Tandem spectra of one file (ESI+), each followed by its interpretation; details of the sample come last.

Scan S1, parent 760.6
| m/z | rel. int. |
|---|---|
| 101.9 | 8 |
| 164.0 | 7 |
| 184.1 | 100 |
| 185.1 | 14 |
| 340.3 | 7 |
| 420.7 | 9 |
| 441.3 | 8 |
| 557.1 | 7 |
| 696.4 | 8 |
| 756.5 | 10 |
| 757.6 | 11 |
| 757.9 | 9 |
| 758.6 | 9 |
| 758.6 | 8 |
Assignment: Ion C43H87NO7P+, likely [M+H]+ of C43H86NO7P; structure open. Confidence 0.75. RT = 6.8 min

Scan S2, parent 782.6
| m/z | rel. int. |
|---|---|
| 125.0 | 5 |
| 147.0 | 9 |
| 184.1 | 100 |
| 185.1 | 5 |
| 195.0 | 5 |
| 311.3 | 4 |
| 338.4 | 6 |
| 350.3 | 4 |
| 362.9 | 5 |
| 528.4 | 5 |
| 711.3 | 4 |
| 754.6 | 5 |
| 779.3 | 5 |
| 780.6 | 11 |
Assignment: Tentative composition C45H85NO7P+. RT = 7.0 min

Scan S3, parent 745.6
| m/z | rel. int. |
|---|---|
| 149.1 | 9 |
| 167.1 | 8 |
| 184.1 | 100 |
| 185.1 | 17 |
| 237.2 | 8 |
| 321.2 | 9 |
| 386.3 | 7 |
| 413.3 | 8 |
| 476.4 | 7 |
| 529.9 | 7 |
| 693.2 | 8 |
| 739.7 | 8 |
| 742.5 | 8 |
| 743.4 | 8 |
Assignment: Probably SM 37:1;O2, C42H85N2O6P, as [M+H]+. Confidence 0.75. RT = 9.1 min

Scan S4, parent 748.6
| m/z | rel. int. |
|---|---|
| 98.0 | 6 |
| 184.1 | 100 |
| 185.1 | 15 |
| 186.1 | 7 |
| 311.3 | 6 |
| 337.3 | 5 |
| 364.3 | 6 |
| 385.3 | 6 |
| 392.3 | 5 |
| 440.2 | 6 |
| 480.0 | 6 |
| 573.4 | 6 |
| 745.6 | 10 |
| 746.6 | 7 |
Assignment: Ion C42H87NO7P+, likely [M+H]+ of C42H86NO7P; structure open. Confidence 0.81. RT = 9.1 min

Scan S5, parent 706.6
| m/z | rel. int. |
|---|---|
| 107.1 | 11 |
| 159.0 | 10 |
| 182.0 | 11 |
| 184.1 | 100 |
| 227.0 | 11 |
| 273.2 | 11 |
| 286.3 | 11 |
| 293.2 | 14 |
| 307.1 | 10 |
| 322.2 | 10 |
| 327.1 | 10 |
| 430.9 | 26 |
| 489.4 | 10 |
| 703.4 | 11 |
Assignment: Tentatively the lipid PC O-31:0 (C39H80NO7P, [M+H]+). Confidence 0.58. RT = 10.5 min

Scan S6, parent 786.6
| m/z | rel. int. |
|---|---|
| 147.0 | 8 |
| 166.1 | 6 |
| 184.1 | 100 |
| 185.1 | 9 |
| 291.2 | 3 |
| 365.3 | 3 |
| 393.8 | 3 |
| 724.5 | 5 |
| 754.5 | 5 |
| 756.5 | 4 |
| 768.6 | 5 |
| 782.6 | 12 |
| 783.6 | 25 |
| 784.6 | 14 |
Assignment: Tentative composition C45H89NO7P+. RT = 11.0 min

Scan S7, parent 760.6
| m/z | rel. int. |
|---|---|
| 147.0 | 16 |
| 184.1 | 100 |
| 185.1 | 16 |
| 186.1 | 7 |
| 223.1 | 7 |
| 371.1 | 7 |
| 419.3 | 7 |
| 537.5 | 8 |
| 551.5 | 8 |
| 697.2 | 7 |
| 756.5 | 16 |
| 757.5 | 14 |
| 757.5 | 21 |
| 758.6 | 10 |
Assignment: Probably PC O-35:1, C43H86NO7P, as [M+H]+. Confidence 0.75. RT = 11.0 min

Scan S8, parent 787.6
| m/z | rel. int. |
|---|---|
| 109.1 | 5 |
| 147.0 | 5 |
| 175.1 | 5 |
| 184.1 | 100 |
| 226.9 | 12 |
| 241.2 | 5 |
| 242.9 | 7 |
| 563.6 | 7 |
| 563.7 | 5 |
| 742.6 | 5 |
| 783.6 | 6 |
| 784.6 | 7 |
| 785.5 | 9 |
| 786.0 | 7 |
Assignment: Tentatively the lipid PC O-36:3 (C44H84NO7P, [M+NH4]+). Confidence 0.56. RT = 11.1 min

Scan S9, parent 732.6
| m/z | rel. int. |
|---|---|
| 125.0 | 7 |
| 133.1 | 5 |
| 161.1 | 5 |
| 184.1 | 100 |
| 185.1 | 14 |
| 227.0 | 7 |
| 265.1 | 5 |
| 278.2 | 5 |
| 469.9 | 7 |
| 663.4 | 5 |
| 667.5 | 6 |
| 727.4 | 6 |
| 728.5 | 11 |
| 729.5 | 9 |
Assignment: Tentatively the lipid PC O-33:1 (C41H82NO7P, [M+H]+). Confidence 0.64. RT = 11.3 min

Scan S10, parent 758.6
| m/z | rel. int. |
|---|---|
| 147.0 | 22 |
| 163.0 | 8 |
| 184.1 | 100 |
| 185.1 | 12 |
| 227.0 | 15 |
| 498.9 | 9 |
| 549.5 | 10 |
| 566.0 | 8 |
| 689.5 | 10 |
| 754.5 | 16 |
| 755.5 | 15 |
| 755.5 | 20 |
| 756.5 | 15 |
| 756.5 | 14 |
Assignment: Tentative composition C43H85NO7P+. RT = 11.6 min

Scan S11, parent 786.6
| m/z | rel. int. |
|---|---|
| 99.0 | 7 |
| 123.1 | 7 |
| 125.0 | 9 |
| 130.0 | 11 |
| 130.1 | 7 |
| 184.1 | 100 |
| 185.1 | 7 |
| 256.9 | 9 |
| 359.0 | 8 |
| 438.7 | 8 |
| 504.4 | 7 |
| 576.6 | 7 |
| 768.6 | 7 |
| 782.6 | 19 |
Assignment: Tentative composition C45H89NO7P+. RT = 11.6 min

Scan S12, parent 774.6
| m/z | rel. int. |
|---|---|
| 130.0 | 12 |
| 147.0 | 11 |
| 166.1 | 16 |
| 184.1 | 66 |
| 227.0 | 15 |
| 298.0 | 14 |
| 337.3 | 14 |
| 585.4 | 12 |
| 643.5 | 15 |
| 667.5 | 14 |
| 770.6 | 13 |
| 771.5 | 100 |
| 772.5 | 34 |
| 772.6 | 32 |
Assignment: Tentative composition C44H89NO7P+. A better scan would help confirm this. RT = 11.8 min

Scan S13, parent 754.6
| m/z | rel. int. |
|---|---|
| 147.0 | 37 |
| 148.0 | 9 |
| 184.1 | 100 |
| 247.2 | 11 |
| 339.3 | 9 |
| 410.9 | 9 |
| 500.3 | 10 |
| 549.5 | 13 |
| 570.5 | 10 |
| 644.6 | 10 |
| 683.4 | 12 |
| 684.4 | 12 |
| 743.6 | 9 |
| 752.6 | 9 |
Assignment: Tentative composition C43H81NO7P+. RT = 11.8 min

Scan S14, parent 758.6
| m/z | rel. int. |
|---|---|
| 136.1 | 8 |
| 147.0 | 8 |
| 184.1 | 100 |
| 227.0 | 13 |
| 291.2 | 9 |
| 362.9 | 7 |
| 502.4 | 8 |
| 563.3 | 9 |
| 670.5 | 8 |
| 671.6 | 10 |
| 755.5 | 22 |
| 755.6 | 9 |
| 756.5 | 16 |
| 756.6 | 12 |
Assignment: Tentative composition C43H85NO7P+. RT = 12.1 min

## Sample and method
Source given for the study: Homo sapiens
Mass spectrometer: maXis
Preparation in this study: Samples extracted with ethyl acetate or methanol; analysed by LC-MS/MS on a maXis qTOF instrument.
Extract: methanol
Clinical group: cystic fibrosis
Data set: Lung cysticFibrosis tandemMS
Repository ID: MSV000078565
